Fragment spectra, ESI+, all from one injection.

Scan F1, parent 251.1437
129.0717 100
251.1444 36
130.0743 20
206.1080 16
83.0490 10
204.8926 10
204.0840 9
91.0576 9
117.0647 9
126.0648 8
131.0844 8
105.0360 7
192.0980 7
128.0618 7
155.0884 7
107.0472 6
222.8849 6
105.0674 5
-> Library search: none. No formula scored well. Fragments with one fitting formula: 131.0844 C10H11+. It comes off at 311 s.

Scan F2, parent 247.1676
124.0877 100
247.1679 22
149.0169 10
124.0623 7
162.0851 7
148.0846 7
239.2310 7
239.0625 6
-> Tentative composition C12H19N6+. A better scan would help confirm this. It comes off at 429 s.

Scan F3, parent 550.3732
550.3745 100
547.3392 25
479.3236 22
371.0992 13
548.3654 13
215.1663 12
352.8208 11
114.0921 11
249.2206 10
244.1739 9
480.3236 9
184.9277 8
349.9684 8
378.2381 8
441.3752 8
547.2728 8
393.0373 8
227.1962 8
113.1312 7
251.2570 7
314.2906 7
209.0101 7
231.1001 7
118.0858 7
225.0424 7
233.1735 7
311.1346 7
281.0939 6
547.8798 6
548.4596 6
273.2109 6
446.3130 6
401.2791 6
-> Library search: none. No formula scored well. Fragments with one fitting formula: 118.0858 C5H12NO2+, 114.0921 C6H12NO+. It comes off at 578 s.

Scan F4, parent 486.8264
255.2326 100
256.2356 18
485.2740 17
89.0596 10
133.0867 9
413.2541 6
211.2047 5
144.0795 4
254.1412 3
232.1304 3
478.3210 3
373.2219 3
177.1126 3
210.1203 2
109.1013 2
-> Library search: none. No formula scored well. Fragments with one fitting formula: 89.0596 C4H9O2+. It comes off at 405 s.

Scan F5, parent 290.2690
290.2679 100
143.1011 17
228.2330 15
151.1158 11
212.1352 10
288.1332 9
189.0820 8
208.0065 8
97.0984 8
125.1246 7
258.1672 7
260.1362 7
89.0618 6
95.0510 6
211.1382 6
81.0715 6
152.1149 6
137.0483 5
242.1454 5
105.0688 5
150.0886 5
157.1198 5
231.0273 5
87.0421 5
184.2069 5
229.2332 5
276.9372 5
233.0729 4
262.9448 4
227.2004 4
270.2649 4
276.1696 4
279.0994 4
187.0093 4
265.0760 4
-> Tentative composition C16H36NO3+. It comes off at 251 s.

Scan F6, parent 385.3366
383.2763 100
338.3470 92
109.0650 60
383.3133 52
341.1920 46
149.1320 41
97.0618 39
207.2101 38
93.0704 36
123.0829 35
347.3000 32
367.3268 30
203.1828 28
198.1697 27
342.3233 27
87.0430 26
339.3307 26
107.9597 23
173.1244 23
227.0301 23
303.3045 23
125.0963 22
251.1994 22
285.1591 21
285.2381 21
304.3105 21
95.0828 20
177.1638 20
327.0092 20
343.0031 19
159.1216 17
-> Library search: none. No formula scored well. Precursor loses H2O to 367.3268, CH2O2 to 339.3307. Fragments with one fitting formula: 149.1320 C11H17+, 125.0963 C8H13O+, 109.0650 C7H9O+, 93.0704 C7H9+, 87.0430 C4H7O2+. It comes off at 566 s.

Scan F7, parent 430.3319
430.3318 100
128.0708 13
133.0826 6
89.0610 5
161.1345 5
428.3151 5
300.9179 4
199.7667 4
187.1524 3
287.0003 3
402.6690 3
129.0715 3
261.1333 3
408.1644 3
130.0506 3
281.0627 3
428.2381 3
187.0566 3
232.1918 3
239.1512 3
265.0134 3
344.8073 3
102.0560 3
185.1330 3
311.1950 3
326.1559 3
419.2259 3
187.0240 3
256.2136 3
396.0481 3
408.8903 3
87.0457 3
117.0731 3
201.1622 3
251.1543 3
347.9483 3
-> Tentative composition C27H44NO3+. It comes off at 225 s.

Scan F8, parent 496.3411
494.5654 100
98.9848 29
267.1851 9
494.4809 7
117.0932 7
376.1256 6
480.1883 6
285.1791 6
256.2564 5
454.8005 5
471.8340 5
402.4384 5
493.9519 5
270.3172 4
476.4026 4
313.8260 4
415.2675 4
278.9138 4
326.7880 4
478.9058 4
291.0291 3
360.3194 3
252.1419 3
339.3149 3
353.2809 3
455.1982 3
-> Tentative composition C24H51NO7P+. A better scan would help confirm this. Some main peaks are unassigned, so the spectrum may be mixed. It comes off at 506 s.

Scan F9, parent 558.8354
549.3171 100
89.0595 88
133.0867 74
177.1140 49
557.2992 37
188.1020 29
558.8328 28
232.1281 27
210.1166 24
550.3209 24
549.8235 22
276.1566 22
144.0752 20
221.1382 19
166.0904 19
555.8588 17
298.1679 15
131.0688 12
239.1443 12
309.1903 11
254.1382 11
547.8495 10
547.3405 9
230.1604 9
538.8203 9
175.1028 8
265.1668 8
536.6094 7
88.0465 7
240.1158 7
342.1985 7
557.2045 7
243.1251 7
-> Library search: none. No formula scored well. Fragments with one fitting formula: 89.0595 C4H9O2+. Possible markers: 89.0595 (polyethylene glycol unit). It comes off at 210 s.

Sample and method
Species: Homo sapiens
Instrument: maXis impact HD
Study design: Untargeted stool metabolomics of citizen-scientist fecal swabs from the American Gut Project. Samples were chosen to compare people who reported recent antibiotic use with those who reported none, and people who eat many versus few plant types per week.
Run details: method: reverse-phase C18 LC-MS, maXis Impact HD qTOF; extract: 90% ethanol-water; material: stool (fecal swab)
Dataset: American Gut Phase 1 - Metabolomics
